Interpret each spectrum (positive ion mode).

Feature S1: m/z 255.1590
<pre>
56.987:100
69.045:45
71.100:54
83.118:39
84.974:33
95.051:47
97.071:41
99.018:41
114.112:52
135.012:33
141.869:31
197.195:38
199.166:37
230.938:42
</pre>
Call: No formula scored well. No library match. Eluted at 59.8 min.

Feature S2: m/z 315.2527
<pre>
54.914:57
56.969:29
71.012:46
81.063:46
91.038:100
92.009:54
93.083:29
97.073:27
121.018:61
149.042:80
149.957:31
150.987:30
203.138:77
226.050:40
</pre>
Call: Ion formula probably C18H35O4+. Some main peaks are unassigned, so the spectrum may be mixed. Eluted at 59.8 min.

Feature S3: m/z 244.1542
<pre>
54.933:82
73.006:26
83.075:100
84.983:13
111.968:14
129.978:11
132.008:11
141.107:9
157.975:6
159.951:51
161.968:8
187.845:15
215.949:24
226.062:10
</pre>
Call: Ion formula probably C12H22NO4+. Some main peaks are unassigned, so the spectrum may be mixed. Eluted at 59.8 min.

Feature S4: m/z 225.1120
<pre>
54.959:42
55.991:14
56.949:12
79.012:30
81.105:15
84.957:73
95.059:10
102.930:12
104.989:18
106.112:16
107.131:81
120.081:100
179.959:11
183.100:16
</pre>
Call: Mass differences fit C2H2O to 183.100. No formula scored well. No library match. Eluted at 59.8 min.

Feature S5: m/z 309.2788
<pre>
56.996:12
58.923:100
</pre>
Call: Ion formula probably C20H37O2+. Some main peaks are unassigned, so the spectrum may be mixed. Eluted at 59.8 min.

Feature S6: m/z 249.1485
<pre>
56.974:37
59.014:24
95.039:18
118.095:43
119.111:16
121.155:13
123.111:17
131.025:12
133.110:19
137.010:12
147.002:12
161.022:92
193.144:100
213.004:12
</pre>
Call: Ion formula probably C15H21O3+. Some main peaks are unassigned, so the spectrum may be mixed. Eluted at 59.8 min.

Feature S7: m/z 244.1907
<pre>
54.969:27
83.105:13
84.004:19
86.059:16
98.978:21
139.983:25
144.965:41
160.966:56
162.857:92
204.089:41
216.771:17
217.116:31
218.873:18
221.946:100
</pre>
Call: Ion formula probably C13H26NO3+. Some main peaks are unassigned, so the spectrum may be mixed. Eluted at 59.8 min.

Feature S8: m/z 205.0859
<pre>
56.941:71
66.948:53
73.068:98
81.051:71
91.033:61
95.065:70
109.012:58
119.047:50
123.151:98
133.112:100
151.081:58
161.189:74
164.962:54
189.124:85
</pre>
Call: Ion formula probably C12H13O3+. Some main peaks are unassigned, so the spectrum may be mixed. Eluted at 59.8 min.

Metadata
Sample origin: Homo sapiens
Instrument: Orbitrap Eclipse
Sample: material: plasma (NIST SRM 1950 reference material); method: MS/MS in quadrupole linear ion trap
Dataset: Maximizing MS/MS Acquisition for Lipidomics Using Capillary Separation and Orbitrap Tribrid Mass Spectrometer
